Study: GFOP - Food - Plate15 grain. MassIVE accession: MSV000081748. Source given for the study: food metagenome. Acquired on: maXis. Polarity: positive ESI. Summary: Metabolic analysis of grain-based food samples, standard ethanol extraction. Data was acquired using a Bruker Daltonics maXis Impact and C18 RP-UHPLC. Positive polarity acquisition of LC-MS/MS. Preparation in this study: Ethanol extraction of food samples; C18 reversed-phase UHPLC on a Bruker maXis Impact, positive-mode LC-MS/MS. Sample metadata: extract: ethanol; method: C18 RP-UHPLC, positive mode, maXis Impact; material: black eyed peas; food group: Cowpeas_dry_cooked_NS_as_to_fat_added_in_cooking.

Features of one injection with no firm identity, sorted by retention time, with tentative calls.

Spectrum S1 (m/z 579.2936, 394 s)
{"mass_to_charge": [95.0834, 98.9847, 109.0998, 123.1164, 137.1329, 155.0108, 161.1311, 184.0721, 245.2211, 263.2348, 264.2397, 317.0638, 337.2742, 338.2769, 473.1933], "height": [7, 14, 13, 8, 5, 100, 5, 5, 10, 27, 5, 12, 39, 7, 7], "assignment": ["", "H4O4P+", "", "C9H15+", "C10H17+", "C3H8O5P+", "", "", "", "", "", "C9H18O10P+", "C21H37O3+", "", ""]}
What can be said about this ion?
Best ion formula, uncertain: C27H48O11P+. Class: Glycerophospholipids.

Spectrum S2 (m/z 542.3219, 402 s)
{"mass_to_charge": [86.0974, 146.9813, 164.9928, 240.0993, 337.2739, 338.2784, 359.2560, 483.2483, 484.2512, 542.3212], "height": [6, 100, 6, 6, 74, 20, 8, 86, 19, 38], "assignment": ["", "C2H5NaO4P+", "C2H7NaO5P+", "", "C21H37O3+", "", "C21H36NaO3+", "C23H41NaO7P+ (C3H9N lost)", "", ""]}
What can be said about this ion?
Likely formula C26H50NO7P ([M+Na]+, ion C26H50NNaO7P+). Class: Glycerophospholipids.

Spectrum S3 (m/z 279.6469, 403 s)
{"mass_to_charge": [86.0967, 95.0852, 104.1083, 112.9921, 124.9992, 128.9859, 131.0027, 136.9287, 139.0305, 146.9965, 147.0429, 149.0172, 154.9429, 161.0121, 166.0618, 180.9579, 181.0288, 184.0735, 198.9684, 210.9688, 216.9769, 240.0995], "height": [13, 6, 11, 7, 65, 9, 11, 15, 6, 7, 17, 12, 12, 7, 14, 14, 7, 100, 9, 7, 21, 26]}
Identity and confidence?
Unassigned.

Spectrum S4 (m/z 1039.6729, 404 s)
{"mass_to_charge": [184.0732, 520.3401, 521.3441, 1039.6709], "height": [100, 68, 21, 11], "assignment": ["C5H15NO4P+", "", "", "precursor"]}
Annotation?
Best ion formula, uncertain: C52H101N2O14P2+. Class: Glycerophospholipids.

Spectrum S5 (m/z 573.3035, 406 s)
{"mass_to_charge": [155.0099, 313.2736, 314.2773], "height": [12, 100, 23], "assignment": ["C3H8O5P+", "C19H37O3+", ""]}
Annotation?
Probably LPI 16:0, C25H49O12P, as [M+H]+.

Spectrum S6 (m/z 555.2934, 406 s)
{"mass_to_charge": [95.0862, 98.9833, 140.0667, 155.0094, 239.2391, 313.2756, 314.2794, 393.2403, 473.1917], "height": [4, 8, 5, 100, 10, 31, 13, 10, 11], "assignment": ["C7H11+", "H4O4P+", "", "C3H8O5P+", "", "", "", "C19H38O6P+", ""]}
Identity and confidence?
Probably LPI 16:0, C25H49O12P, as [M+H-H2O]+.

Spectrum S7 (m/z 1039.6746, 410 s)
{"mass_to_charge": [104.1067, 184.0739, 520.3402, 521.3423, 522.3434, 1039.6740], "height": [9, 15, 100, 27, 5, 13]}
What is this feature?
Best ion formula, uncertain: C52H101N2O14P2+. Much of the strong signal is not assigned to this ion.

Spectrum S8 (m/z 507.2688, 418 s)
{"mass_to_charge": [109.1000, 176.9925, 195.0018, 269.0408, 313.2741, 314.2772, 315.2838, 507.2702], "height": [5, 6, 100, 4, 69, 13, 5, 8], "assignment": ["", "C3H7NaO5P+", "C3H9NaO6P+", "", "C19H37O3+", "", "", "precursor"]}
What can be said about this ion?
Probably LPG 16:0, C22H45O9P, as [M+Na]+.

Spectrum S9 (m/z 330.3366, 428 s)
{"mass_to_charge": [106.0856, 149.0581, 312.3264, 330.3376], "height": [7, 10, 15, 100], "assignment": ["C4H12NO2+", "", "C20H42NO+ (H2O lost)", "precursor"]}
What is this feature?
Ion formula C20H44NO2+; adduct and structure open.
Possible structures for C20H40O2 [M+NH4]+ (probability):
  0.30 eicosanoate, CCCCCCCCCCCCCCCCCCCC(=O)O
  0.70 other

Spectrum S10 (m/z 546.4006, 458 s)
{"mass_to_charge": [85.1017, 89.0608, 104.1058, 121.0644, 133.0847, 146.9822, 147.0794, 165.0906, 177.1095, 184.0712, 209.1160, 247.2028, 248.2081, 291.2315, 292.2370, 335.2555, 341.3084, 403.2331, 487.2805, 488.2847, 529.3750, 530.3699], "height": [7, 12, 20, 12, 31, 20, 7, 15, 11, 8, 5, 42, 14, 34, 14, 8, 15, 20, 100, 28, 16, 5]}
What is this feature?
Ion formula C29H56NO8+; adduct and structure open. A better scan would help confirm this. Much of the strong signal is not assigned to this ion.

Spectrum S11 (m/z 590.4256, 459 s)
{"mass_to_charge": [89.0593, 121.0644, 133.0853, 147.0786, 149.0946, 163.1102, 165.0893, 177.1114, 191.1064, 209.1181, 211.1319, 221.1415, 247.2053, 248.2084, 265.1614, 291.2301, 292.2337, 335.2580, 447.2562, 573.3995, 574.4116, 590.4238], "height": [32, 35, 80, 29, 10, 14, 50, 32, 9, 21, 12, 11, 100, 12, 9, 92, 20, 18, 29, 35, 13, 18], "assignment": ["", "C8H9O+", "", "", "", "", "", "", "C12H15O2+", "", "C12H19O3+", "C13H19NO2+•", "C17H27O+", "", "", "", "", "", "", "C31H57O9+ (NH3 lost)", "", "precursor"]}
What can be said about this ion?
[M+NH4]+ of C31H56O9; a weak lead is CCCCCCCCCc1ccc(OCCOCCOCCOCCOCCOCCOCCOCCO)cc1 or something close to it. Class: Benzene and substituted derivatives.
Possible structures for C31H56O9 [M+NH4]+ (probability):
  0.19 CCCCCCC(C)(C)c1ccc(OCCOCCOCCOCCOCCOCCOCCOCCO)cc1
  0.19 CCCCCCCCCc1ccc(OCCOCCOCCOCCOCCOCCOCCOCCO)cc1
  0.62 other

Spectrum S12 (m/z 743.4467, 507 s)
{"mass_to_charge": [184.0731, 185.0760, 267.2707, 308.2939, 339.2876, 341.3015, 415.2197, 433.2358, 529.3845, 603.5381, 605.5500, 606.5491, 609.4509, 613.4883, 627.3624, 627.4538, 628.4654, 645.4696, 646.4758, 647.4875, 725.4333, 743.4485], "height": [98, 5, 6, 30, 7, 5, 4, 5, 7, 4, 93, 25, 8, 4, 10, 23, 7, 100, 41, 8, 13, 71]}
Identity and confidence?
Neutral losses: H2O to 725.4333, H3PO4 to 645.4696.

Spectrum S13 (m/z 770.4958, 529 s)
{"mass_to_charge": [135.1184, 164.0091, 180.1394, 184.0733, 185.0764, 261.2232, 304.2593, 310.3131, 335.2596, 352.1475, 489.3574, 529.3895, 595.4726, 596.4781, 597.4760, 611.4678, 612.3654, 613.4831, 627.4615, 630.4778, 631.4932, 768.5466], "height": [5, 5, 7, 100, 6, 6, 6, 10, 10, 9, 8, 7, 78, 31, 8, 9, 5, 5, 5, 6, 6, 5], "assignment": ["", "", "", "C5H15NO4P+", "", "", "", "", "", "", "C30H49O5+", "C33H53O5+", "C39H63O4+", "", "", "C39H63O5+", "C32H55NO8P+", "C39H65O5+", "C39H63O6+", "", "C39H67O6+", ""]}
Identity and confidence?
Likely formula C41H72NO10P ([M+H]+, ion C41H73NO10P+).

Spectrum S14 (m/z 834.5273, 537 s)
{"mass_to_charge": [86.0964, 146.9814, 184.0728, 596.3287, 605.4178, 606.4188, 633.4486, 634.4550, 651.4578, 652.4607, 653.4691, 707.4501, 729.4073, 730.4188, 748.4579, 757.4430, 775.4532, 776.4603, 788.4907, 789.4890, 832.5668, 834.5219], "height": [11, 33, 100, 9, 30, 10, 19, 8, 41, 19, 10, 11, 24, 10, 13, 10, 13, 8, 33, 12, 10, 38], "assignment": ["C5H12N+", "C2H5NaO4P+", "", "", "", "", "", "C35H66NNaO5P+", "", "", "C41H66O4P+", "", "", "", "", "", "C41H69NaO10P+ (C3H9N lost)", "", "", "C42H73NNaO9P+•", "", "precursor"]}
Annotation?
Best ion formula, uncertain: C44H78NNaO10P+.

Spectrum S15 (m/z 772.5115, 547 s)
{"mass_to_charge": [95.0852, 149.1292, 184.0732, 261.2214, 263.2347, 306.2779, 317.2466, 318.1460, 335.2568, 337.2736, 338.2771, 392.1828, 491.3728, 531.4041, 532.4057, 597.4875, 598.4916, 599.4969, 613.4836, 614.4897, 654.4148, 738.5019], "height": [4, 6, 56, 7, 6, 9, 8, 7, 9, 13, 5, 7, 7, 15, 7, 100, 41, 9, 18, 8, 8, 5], "assignment": ["C7H11+", "", "C5H15NO4P+", "C18H29O+", "", "C20H36NO+", "C21H33O2+", "C14H25NO5P+", "C21H35O3+", "C21H37O3+", "", "C17H31NO7P+", "C30H51O5+", "C33H55O5+", "", "C39H65O4+", "", "", "C39H65O5+", "", "C35H61NO8P+", ""]}
What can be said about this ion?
Probably PS 35:3, C41H74NO10P, as [M+H]+.

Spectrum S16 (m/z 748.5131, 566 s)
{"mass_to_charge": [95.0852, 135.1166, 184.0732, 220.1681, 239.2376, 265.2524, 308.2933, 313.2745, 317.2480, 318.1461, 392.1821, 507.4051, 508.4054, 573.4882, 574.4913, 575.4984, 589.4837, 590.4838, 605.5505, 606.5541, 607.5568, 630.4155], "height": [6, 8, 51, 6, 7, 6, 8, 16, 10, 7, 9, 26, 7, 100, 42, 9, 19, 8, 95, 42, 8, 11], "assignment": ["C7H11+", "C10H15+", "C5H15NO4P+", "", "C16H31O+", "C18H33O+", "C20H38NO+", "C19H37O3+", "C21H33O2+", "C14H25NO5P+", "C17H31NO7P+", "C31H55O5+", "", "C37H65O4+", "", "", "C37H65O5+", "", "", "", "", ""]}
Annotation?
Likely formula C39H74NO10P ([M+H]+, ion C39H75NO10P+). Class: Glycerophospholipids.

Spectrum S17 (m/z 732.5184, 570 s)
{"mass_to_charge": [184.0737, 239.2383, 261.2199, 313.2740, 317.2491, 335.2593, 573.4878, 574.4927, 575.4963, 589.4797], "height": [85, 4, 6, 6, 8, 5, 100, 35, 7, 6], "assignment": ["C5H15NO4P+", "", "C18H29O+", "C19H37O3+", "", "", "C37H65O4+", "", "", "C37H65O5+"]}
Annotation?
Best ion formula, uncertain: C39H75NO9P+.

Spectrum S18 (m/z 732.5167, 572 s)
{"mass_to_charge": [184.0730, 185.0770, 261.2240, 313.2763, 317.2473, 573.4885, 574.4929, 575.4974, 589.4871], "height": [92, 5, 5, 5, 7, 100, 43, 8, 5], "assignment": ["C5H15NO4P+", "", "", "", "C21H33O2+", "C37H65O4+", "", "", ""]}
Identity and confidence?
Best ion formula, uncertain: C39H75NO9P+.

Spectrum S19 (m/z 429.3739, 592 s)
{"mass_to_charge": [109.1008, 161.1361, 163.1107, 164.0800, 165.0907, 166.0932, 175.1138, 177.0916, 191.1081, 205.1197, 411.3626, 429.3738], "height": [6, 5, 8, 16, 100, 16, 6, 13, 14, 13, 7, 12], "assignment": ["C8H13+", "", "C11H15O+", "", "C10H13O2+", "", "", "C11H13O2+", "", "", "C29H47O+ (H2O lost)", "precursor"]}
Best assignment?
Ion formula C29H49O2+; adduct and structure open. A better scan would help confirm this.

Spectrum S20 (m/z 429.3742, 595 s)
{"mass_to_charge": [95.0862, 97.1038, 107.0841, 109.1016, 123.1176, 135.1165, 145.1015, 147.1215, 149.0975, 157.0999, 159.1159, 164.0803, 165.0886, 167.0699, 175.1113, 187.1120, 199.1494, 253.1939, 393.3612, 411.3627, 412.3607, 429.3733], "height": [13, 6, 9, 8, 6, 9, 7, 8, 5, 7, 10, 5, 30, 5, 13, 5, 7, 8, 9, 28, 7, 100], "assignment": ["C7H11+", "", "", "C8H13+", "C9H15+", "C10H15+", "C11H13+", "", "", "", "C12H15+", "", "", "", "C12H15O+", "C13H15O+", "", "", "", "C29H47O+ (H2O lost)", "", "precursor"]}
What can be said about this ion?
Best ion formula, uncertain: C29H49O2+.

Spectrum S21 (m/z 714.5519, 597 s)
{"mass_to_charge": [250.2529, 262.2528, 263.2563, 272.2583, 280.2633, 504.4781, 516.4778, 517.4819, 518.4911, 534.4883, 535.4928, 696.5411], "height": [11, 100, 20, 6, 15, 5, 22, 9, 6, 18, 7, 7], "assignment": ["C17H32N+", "C18H32N+", "", "C16H34NO2+", "C18H34NO+", "C33H62NO2+", "C34H62NO2+", "", "C34H64NO2+", "C34H64NO3+", "", "C40H74NO8+ (H2O lost)"]}
What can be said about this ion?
A weak lead: HexCer 34:2;O3, C40H75NO9, [M+H]+.

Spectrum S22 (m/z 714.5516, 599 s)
{"mass_to_charge": [233.2262, 245.2260, 250.2525, 262.2527, 263.2558, 272.2583, 280.2633, 504.4780, 516.4778, 517.4813, 518.4905, 534.4880, 535.4913, 696.5412], "height": [4, 5, 10, 100, 21, 6, 14, 6, 23, 9, 6, 17, 7, 7], "assignment": ["C17H29+", "C18H29+", "C17H32N+", "C18H32N+", "", "C16H34NO2+", "C18H34NO+", "C33H62NO2+", "C34H62NO2+", "", "C34H64NO2+", "C34H64NO3+", "", "C40H74NO8+ (H2O lost)"]}
What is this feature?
A weak lead: HexCer 34:2;O3, C40H75NO9, [M+H]+.
